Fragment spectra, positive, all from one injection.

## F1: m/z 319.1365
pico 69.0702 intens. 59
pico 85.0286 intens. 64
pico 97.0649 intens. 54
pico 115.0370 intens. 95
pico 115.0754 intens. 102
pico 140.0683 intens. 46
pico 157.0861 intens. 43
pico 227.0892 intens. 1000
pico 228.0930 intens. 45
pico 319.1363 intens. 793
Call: C12H24NaO8+; most likely C12H24O8 as [M+Na]+. No structure assigned. Eluted at 34 s.
Assigned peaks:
- 319.1363 C12H24NaO8+ precursor
- 227.0892 C9H16NaO5+
- 157.0861 C8H13O3+
- 115.0754 C6H11O2+
- 115.0370 C3H8NaO3+
- 97.0649 C6H9O+
- 85.0286 C4H5O2+
- 69.0702 C5H9+

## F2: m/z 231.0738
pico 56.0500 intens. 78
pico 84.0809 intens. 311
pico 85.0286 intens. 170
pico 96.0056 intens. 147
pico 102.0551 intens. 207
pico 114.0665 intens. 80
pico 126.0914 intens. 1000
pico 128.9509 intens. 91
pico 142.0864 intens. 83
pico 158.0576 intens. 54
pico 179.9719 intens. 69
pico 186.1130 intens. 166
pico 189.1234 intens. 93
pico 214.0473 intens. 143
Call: [M+Na]+ of C10H12N2O3, probably Kynurenine, Nc1ccccc1C(=O)CC(N)C(=O)O. Class: Organooxygen compounds. Eluted at 32 s.
Assigned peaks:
- 214.0473 C10H9NNaO3+
- 158.0576 C8H9NNaO+
- 126.0914 C7H12NO+
- 102.0551 C4H8NO2+
- 96.0056 C2H3NNaO2+
- 85.0286 C4H5O2+
- 84.0809 C5H10N+
- 56.0500 C3H6N+
Structure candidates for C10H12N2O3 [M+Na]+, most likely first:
- Kynurenine, Nc1ccccc1C(=O)CC(N)C(=O)O, p=82%
- other, p=18%

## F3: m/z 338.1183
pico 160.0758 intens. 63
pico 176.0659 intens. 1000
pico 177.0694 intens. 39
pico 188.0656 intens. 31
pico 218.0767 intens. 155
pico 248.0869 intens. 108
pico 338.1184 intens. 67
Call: Mass differences fit C6H10O5 to 176.0659. Ranked ion formulas (unconfirmed): C13H25NO5PS+ 0.08. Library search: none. Eluted at 24 s.

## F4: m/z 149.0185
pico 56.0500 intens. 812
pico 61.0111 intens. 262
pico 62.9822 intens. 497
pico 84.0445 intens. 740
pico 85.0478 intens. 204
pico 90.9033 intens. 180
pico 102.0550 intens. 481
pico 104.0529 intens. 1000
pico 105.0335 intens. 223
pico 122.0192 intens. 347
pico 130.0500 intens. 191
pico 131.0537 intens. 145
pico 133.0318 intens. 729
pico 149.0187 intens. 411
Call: Formula: undetermined. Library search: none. Eluted at 25 s.

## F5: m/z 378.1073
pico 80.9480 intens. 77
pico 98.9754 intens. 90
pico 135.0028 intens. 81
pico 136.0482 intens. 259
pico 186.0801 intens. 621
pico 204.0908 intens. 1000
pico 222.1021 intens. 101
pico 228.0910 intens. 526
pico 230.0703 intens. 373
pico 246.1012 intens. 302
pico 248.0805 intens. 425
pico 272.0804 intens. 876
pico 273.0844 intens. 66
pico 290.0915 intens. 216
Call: Ranked ion formulas (unconfirmed): C11H26NO9P2+ 0.50. If C11H26NO9P2+: assigned ions: 290.0915 C8H22NO6P2+, 272.0804 C8H20NO5P2+, 248.0805 C6H20NO5P2+, 246.1012 C7H22NO4P2+, 230.0703 C6H18NO4P2+, 228.0910 C7H20NO3P2+, 204.0908 C5H20NO3P2+. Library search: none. Eluted at 27 s.

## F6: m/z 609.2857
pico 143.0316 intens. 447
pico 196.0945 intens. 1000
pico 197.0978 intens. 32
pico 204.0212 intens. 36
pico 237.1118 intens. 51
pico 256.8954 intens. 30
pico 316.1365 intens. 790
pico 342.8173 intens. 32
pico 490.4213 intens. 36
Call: Best ion formula, uncertain: C24H46N2NaO14+. Eluted at 28 s.
Assigned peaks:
- 316.1365 C12H23NNaO7+
- 237.1118 C13H17O4+
- 196.0945 C8H15NNaO3+
- 143.0316 C4H8NaO4+

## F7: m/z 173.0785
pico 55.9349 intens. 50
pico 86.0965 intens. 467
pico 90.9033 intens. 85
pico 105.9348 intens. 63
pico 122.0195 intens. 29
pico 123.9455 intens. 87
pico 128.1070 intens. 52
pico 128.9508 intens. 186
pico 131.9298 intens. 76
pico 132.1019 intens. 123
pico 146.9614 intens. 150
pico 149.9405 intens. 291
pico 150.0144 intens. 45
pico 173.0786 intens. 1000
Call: Likely inorganic or metal-containing ion. Eluted at 25 s.

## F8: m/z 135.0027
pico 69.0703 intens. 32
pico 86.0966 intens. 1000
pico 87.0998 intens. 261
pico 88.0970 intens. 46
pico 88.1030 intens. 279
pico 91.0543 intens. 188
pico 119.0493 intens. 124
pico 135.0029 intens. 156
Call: Formula: undetermined. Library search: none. Eluted at 23 s.

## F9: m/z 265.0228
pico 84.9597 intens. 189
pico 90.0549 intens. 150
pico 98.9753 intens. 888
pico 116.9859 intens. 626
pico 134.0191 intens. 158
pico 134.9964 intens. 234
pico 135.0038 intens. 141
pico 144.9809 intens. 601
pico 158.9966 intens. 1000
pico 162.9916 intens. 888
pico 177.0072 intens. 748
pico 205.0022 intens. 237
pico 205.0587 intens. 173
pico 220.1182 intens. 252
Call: Reads as calcium adduct ion (CaC7H13O8+). This scan alone may not settle the call. Eluted at 33 s.

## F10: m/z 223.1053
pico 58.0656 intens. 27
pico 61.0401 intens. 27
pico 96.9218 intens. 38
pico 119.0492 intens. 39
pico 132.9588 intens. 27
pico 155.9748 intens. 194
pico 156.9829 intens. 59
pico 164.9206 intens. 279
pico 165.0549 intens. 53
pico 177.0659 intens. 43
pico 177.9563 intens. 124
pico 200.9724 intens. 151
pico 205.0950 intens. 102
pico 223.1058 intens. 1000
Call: Ion formula C9H16N2NaO3+; adduct and structure open. This ion alone may not settle the call. Eluted at 26 s.

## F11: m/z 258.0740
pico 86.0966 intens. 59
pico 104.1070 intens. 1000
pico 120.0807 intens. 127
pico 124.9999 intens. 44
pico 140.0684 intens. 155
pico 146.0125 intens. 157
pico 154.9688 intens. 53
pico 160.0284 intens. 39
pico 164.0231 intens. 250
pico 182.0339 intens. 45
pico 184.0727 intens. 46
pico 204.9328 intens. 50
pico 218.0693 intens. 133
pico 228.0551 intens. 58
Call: Tentatively pantothenic acid, CC(C)(CO)C(O)C(=O)NCCC(=O)O (C9H17NO5, [M+K]+). This ion alone may not settle the call. Eluted at 33 s.
Assigned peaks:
- 184.0727 C7H15KNO2+
- 146.0125 C7H7KO+•
- 124.9999 C4H6KO2+
- 120.0807 C8H10N+
- 104.1070 C5H14NO+
- 86.0966 C5H12N+

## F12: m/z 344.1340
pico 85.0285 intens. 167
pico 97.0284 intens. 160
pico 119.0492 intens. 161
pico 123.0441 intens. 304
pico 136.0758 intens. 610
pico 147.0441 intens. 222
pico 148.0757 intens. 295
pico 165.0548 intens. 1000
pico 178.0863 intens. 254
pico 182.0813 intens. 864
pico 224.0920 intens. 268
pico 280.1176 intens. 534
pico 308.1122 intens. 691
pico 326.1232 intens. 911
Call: [M+H]+ of C15H21NO8; probably N-Fructosyl tyrosine, O=C(O)C(Cc1ccc(O)cc1)NCC1(O)OC(CO)C(O)C1O or a near isomer. Class: Carboxylic acids and derivatives. Eluted at 22 s.
Assigned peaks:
- 326.1232 C15H20NO7+
- 308.1122 C15H18NO6+
- 280.1176 C14H18NO5+
- 224.0920 C11H14NO4+
- 182.0813 C9H12NO3+
- 178.0863 C10H12NO2+
- 165.0548 C9H9O3+
- 148.0757 C9H10NO+
- 147.0441 C9H7O2+
- 136.0758 C8H10NO+
- 123.0441 C7H7O2+
- 119.0492 C8H7O+
- 97.0284 C5H5O2+
- 85.0285 C4H5O2+
Structure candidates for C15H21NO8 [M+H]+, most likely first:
- N-(1-deoxy-fructopyranos-1-yl)-tyrosine betaine, O=C(O)C(Cc1ccc(O)cc1)NCC1(O)OCC(O)C(O)C1O, p=18%
- N-Fructosyl tyrosine, O=C(O)C(Cc1ccc(O)cc1)NCC1(O)OC(CO)C(O)C1O, p=17%
- O=C(O)C(Cc1ccc(O)cc1)NCC(=O)C(O)C(O)C(O)CO, p=3%
- other, p=62%

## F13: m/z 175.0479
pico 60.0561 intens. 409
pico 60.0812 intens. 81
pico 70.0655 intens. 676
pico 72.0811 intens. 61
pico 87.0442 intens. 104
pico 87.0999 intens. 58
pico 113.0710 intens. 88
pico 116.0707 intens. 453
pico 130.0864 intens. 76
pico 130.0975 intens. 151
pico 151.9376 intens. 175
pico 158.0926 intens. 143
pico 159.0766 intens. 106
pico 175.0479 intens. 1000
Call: Ion formula C7H8N2NaO2+; adduct and structure open. This ion alone may not settle the call. Eluted at 23 s.

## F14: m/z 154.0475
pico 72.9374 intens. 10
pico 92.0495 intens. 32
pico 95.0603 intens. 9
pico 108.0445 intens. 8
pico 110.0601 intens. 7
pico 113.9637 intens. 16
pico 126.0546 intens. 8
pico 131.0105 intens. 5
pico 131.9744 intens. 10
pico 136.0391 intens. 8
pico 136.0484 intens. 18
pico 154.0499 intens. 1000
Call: Formula: undetermined. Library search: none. Eluted at 21 s.

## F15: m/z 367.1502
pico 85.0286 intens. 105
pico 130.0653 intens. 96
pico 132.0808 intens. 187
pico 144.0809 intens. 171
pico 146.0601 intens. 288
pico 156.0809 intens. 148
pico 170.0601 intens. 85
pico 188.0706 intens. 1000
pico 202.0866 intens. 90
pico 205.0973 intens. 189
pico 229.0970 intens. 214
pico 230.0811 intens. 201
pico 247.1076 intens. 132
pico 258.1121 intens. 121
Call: Tentatively Tryptophan 2-C-mannoside, NC(Cc1c(C2OC(CO)C(O)C(O)C2O)[nH]c2ccccc12)C(=O)O (C17H22N2O7, [M+H]+). Eluted at 32 s.
Assigned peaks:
- 258.1121 C15H16NO3+
- 247.1076 C13H15N2O3+
- 230.0811 C13H12NO3+
- 229.0970 C13H13N2O2+
- 205.0973 C11H13N2O2+
- 202.0866 C12H12NO2+
- 188.0706 C11H10NO2+
- 170.0601 C11H8NO+
- 156.0809 C11H10N+
- 146.0601 C9H8NO+
- 144.0809 C10H10N+
- 132.0808 C9H10N+
- 130.0653 C9H8N+
- 85.0286 C4H5O2+
Structure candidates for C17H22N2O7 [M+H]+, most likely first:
- Tryptophan 2-C-mannoside, NC(Cc1c(C2OC(CO)C(O)C(O)C2O)[nH]c2ccccc12)C(=O)O, p=52%
- 1-beta-D-Glucopyranosyl-L-tryptophan, NC(Cc1cn(C2OC(CO)C(O)C(O)C2O)c2ccccc12)C(=O)O, p=17%
- other, p=31%

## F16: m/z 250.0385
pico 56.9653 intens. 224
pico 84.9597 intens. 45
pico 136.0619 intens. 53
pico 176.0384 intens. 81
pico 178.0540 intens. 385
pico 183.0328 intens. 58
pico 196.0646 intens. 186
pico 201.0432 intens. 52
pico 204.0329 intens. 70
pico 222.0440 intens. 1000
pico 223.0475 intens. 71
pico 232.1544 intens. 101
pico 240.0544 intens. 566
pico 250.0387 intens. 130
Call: Reads as calcium adduct ion (CaC10H12NO4+). Eluted at 30 s.

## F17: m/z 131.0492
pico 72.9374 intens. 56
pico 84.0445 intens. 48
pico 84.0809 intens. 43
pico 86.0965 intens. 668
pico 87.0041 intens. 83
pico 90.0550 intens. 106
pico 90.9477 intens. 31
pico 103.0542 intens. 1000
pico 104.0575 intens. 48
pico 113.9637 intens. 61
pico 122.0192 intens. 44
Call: Mass differences fit CO to 103.0542. By mass alone: 103.0542 C8H7+. Formula: undetermined. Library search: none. Eluted at 30 s.

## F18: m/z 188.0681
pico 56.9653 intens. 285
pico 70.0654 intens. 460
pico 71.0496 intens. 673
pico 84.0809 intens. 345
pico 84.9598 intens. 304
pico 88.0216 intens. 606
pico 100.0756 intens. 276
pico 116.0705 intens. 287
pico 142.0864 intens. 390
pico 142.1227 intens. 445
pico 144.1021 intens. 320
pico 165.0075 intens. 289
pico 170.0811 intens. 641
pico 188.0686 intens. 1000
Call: Ion formula C9H11NNaO2+; adduct and structure open. This ion alone may not settle the call. Eluted at 31 s.

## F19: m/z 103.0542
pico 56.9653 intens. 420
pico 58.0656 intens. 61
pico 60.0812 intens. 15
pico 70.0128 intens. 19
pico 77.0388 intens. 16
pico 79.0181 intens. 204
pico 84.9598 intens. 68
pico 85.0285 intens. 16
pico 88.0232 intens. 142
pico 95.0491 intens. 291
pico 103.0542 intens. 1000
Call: Best ion formula, uncertain: C8H7+. May be an in-source fragment. Much of the strong signal is not assigned to this ion. Eluted at 30 s.

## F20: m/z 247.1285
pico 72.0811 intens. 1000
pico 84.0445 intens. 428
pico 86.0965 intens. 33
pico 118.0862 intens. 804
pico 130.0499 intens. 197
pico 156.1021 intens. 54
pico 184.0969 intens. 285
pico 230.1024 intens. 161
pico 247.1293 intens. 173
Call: [M+H]+ of C10H18N2O5, probably gamma-glutamylvaline, CC(C)C(NC(=O)CCC(N)C(=O)O)C(=O)O. Eluted at 28 s.
Assigned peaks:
- 247.1293 C10H19N2O5+ precursor
- 230.1024 C10H16NO5+
- 184.0969 C9H14NO3+
- 156.1021 C8H14NO2+
- 130.0499 C5H8NO3+
- 118.0862 C5H12NO2+
- 84.0445 C4H6NO+
- 72.0811 C4H10N+ valine immonium
Structure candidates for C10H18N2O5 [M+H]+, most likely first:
- gamma-glutamylvaline, CC(C)C(NC(=O)CCC(N)C(=O)O)C(=O)O, p=71%
- 2-amino-5-[[(1S)-1-carboxybutyl]amino]-5-oxopentanoic acid, CCCC(NC(=O)CCC(N)C(=O)O)C(=O)O, p=4%
- other, p=25%

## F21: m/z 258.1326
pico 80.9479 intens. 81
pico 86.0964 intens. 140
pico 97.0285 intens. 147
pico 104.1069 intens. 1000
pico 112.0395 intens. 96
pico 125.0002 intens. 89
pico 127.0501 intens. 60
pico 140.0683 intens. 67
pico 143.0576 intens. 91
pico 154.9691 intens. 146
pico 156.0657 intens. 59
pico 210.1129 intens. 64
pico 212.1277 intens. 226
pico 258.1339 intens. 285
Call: Mass differences fit CH2O2 to 212.1277. Ranked ion formulas (unconfirmed): C12H20NO5+ 0.63. If right, neutral C12H19NO5, [M+H]+. If C12H20NO5+: main product ions: 212.1277 C11H18NO3+, 210.1129 C11H16NO3+, 156.0657 C7H10NO3+, 112.0395 C5H6NO2+, 104.1069 C5H14NO+, 97.0285 C5H5O2+, 86.0964 C5H12N+. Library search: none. Eluted at 27 s.

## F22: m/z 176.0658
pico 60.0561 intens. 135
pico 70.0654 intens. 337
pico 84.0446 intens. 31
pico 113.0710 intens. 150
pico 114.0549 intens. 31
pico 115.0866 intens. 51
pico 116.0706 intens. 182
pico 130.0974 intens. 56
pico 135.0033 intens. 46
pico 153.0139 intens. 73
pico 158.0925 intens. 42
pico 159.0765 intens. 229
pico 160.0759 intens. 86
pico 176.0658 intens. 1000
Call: By mass alone: 113.0710 C5H9N2O+. Formula: undetermined. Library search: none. Eluted at 23 s.

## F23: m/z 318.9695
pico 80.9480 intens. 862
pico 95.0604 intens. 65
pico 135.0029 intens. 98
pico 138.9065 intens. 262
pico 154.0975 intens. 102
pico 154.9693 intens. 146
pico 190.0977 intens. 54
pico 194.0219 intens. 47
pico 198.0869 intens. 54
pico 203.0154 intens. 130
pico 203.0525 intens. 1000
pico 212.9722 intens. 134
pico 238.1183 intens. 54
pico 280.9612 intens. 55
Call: Mass differences fit C6H12O6 to 138.9065. By mass alone: 95.0604 C5H7N2+. Formula: undetermined. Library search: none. Eluted at 20 s.

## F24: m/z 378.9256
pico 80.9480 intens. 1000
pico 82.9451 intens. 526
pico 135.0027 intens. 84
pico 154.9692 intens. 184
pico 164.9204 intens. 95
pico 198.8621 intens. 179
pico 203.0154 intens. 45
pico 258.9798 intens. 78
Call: Likely inorganic or metal-containing ion. Eluted at 20 s.

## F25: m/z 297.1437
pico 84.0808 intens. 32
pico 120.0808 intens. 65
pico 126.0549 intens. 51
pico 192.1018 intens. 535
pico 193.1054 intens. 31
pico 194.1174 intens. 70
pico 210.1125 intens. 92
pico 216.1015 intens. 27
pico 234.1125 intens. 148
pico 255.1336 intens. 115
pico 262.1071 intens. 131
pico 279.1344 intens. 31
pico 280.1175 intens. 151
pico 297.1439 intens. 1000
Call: Ion formula C14H21N2O5+; adduct and structure open. Class: Carboxylic acids and derivatives. This scan alone may not settle the call. Eluted at 33 s.
Assigned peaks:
- 297.1439 C14H21N2O5+ precursor
- 280.1175 C14H18NO5+
- 279.1344 C14H19N2O4+
- 262.1071 C14H16NO4+
- 255.1336 C12H19N2O4+
- 234.1125 C13H16NO3+
- 216.1015 C13H14NO2+
- 210.1125 C11H16NO3+
- 194.1174 C11H16NO2+
- 192.1018 C11H14NO2+
- 126.0549 C6H8NO2+
- 120.0808 C8H10N+
- 84.0808 C5H10N+

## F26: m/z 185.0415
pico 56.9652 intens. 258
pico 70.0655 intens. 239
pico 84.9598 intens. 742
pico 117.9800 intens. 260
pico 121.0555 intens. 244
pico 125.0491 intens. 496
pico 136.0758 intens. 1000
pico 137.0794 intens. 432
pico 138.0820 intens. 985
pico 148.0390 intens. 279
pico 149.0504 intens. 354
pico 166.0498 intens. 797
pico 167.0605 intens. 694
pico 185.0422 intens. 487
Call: Formula: undetermined. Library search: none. Eluted at 22 s.

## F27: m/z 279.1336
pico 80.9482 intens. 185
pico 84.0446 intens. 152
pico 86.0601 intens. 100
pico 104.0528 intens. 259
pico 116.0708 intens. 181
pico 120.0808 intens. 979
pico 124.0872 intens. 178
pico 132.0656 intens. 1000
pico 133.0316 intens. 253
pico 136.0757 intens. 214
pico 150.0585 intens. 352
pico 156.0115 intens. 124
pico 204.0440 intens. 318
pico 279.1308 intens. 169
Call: [M+H]+ of C14H18N2O4; probably NC(Cc1ccccc1)C(=O)N1CC(O)CC1C(=O)O or a near isomer. Class: Carboxylic acids and derivatives. Eluted at 33 s.
Assigned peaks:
- 279.1308 C14H19N2O4+ precursor
- 136.0757 C8H10NO+
- 132.0656 C5H10NO3+
- 120.0808 C8H10N+
- 116.0708 C5H10NO2+
- 86.0601 C4H8NO+
- 84.0446 C4H6NO+
Structure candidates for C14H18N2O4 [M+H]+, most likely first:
- NC(Cc1ccccc1)C(=O)N1CC(O)CC1C(=O)O, p=75%
- other, p=25%

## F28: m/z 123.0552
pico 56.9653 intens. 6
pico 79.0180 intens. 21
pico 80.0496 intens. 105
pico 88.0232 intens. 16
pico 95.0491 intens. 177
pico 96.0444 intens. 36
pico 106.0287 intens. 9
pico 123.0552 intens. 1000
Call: Ion formula C6H7N2O+; adduct and structure open. Eluted at 21 s.

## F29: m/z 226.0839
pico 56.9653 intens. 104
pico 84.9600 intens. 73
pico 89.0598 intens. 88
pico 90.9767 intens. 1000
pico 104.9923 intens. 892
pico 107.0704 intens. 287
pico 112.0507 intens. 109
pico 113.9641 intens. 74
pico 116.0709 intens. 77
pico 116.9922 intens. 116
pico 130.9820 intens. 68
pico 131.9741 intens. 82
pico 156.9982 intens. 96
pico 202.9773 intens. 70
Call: Best ion formula, uncertain: C9H17KNO3+. This ion alone may not settle the call. Much of the strong signal is not assigned to this ion. Eluted at 27 s.
